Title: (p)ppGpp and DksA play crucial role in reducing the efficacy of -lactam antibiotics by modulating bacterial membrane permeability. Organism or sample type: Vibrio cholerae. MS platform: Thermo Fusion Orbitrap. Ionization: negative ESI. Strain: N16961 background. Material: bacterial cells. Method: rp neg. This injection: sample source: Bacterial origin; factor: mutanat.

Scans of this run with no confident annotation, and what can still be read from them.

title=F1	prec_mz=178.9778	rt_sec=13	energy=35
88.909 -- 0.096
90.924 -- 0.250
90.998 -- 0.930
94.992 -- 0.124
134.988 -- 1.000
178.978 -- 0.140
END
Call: Reads as inorganic or metal-containing ion. A better scan would help confirm this.

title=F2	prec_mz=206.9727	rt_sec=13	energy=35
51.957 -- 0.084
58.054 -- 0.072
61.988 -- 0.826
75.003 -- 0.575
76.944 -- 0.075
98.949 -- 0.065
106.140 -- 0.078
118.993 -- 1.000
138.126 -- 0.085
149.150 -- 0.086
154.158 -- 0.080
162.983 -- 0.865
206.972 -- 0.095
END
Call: Reads as inorganic or metal-containing ion. A better scan would help confirm this.

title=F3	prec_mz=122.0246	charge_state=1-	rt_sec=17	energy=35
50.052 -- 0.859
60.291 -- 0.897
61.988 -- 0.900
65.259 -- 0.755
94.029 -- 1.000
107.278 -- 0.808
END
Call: Ion formula probably C6H4NO2-. A better scan would help confirm this. Some main peaks are unassigned, so the spectrum may be mixed.

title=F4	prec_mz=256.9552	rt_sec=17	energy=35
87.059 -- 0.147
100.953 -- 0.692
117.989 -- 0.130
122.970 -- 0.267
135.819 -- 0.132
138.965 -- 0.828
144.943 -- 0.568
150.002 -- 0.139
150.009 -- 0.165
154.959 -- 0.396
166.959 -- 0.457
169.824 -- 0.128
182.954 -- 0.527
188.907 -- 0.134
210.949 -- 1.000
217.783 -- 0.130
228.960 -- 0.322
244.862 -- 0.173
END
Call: Reads as inorganic or metal-containing ion.

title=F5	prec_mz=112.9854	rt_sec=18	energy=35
65.824 -- 0.030
68.995 -- 1.000 <CF3- loss of CO2>
84.990 -- 0.038
END
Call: [M-H]- of C2HF3O2; best candidate, uncertain: Trifluoroacetic acid, O=C(O)C(F)(F)F.
Chance of each structure for C2HF3O2 [M-H]-: Trifluoroacetic acid, O=C(O)C(F)(F)F 0.51; none of these 0.49

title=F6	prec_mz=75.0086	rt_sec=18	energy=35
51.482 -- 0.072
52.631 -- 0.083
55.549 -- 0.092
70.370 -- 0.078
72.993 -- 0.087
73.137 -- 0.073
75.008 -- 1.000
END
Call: Ion formula C2H3O3-; adduct and structure open. A better scan would help confirm this.

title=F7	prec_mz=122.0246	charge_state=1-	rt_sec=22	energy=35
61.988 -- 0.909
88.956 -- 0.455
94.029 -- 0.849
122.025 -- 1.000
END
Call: Ion formula probably C6H4NO2-. A better scan would help confirm this.

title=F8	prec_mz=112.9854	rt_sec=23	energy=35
68.995 -- 1.000 <CF3- loss of CO2>
84.990 -- 0.031
END
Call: [M-H]- of C2HF3O2; best candidate, uncertain: Trifluoroacetic acid, O=C(O)C(F)(F)F.
Chance of each structure for C2HF3O2 [M-H]-: Trifluoroacetic acid, O=C(O)C(F)(F)F 0.51; none of these 0.49

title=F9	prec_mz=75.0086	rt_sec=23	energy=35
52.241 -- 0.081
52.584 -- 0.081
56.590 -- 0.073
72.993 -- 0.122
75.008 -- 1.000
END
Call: Ion formula C2H3O3-; adduct and structure open. A better scan would help confirm this.

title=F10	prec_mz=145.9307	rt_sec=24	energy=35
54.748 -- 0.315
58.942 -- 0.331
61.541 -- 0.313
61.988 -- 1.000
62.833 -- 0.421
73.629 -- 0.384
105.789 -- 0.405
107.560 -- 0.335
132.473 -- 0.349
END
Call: Reads as inorganic or metal-containing ion. A better scan would help confirm this.

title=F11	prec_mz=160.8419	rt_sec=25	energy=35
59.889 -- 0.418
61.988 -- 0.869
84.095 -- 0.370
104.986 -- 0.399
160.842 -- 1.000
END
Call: Reads as inorganic or metal-containing ion. A better scan would help confirm this.

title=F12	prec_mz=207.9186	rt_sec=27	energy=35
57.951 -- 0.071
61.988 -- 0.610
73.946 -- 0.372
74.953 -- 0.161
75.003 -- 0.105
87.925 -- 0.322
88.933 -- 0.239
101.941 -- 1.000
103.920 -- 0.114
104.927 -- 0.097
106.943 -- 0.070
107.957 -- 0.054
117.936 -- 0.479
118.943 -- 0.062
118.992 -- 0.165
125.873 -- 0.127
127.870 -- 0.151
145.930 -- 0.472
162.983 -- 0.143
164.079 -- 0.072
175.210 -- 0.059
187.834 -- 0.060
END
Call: Reads as inorganic or metal-containing ion. The spectrum may be mixed.

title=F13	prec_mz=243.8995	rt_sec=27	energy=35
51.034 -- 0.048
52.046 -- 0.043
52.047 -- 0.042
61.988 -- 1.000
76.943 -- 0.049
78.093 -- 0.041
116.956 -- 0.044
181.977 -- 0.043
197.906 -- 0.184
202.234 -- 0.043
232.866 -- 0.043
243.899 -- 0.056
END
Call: Reads as inorganic or metal-containing ion. A better scan would help confirm this.

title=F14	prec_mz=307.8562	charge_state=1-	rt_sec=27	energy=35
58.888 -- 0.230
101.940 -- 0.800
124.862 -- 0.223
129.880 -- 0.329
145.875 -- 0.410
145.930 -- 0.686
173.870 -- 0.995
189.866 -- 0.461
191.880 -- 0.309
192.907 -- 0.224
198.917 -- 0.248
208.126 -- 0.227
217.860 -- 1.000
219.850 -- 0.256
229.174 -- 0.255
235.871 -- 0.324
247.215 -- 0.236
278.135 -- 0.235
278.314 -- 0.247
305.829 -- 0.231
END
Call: Reads as inorganic or metal-containing ion.

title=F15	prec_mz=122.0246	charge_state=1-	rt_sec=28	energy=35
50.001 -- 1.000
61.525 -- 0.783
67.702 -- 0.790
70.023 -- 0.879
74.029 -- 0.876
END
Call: Ion formula probably C6H4NO2-. A better scan would help confirm this. Some main peaks are unassigned, so the spectrum may be mixed.

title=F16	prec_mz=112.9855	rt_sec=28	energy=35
68.995 -- 1.000 <CF3- loss of CO2>
END
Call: Likely Trifluoroacetic acid, O=C(O)C(F)(F)F (C2HF3O2, [M-H]-). Class: Carboxylic acids and derivatives. A better scan would help confirm this.
Chance of each structure for C2HF3O2 [M-H]-: Trifluoroacetic acid, O=C(O)C(F)(F)F 0.77; none of these 0.23

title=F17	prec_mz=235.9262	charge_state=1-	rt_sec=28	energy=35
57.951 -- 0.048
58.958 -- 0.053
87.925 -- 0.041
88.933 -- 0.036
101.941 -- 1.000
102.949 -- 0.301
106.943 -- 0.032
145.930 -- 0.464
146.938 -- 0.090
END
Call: Reads as inorganic or metal-containing ion.

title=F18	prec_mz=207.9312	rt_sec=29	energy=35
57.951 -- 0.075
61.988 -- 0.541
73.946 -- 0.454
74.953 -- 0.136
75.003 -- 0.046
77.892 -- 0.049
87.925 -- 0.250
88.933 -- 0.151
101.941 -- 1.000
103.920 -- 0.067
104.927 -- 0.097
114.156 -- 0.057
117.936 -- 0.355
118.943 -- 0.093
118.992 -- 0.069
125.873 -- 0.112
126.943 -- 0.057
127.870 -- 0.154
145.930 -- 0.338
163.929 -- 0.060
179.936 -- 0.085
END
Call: Reads as inorganic or metal-containing ion.

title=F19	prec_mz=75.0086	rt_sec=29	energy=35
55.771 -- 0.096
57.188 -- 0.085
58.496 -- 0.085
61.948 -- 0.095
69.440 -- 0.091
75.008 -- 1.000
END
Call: Ion formula C2H3O3-; adduct and structure open. A better scan would help confirm this.
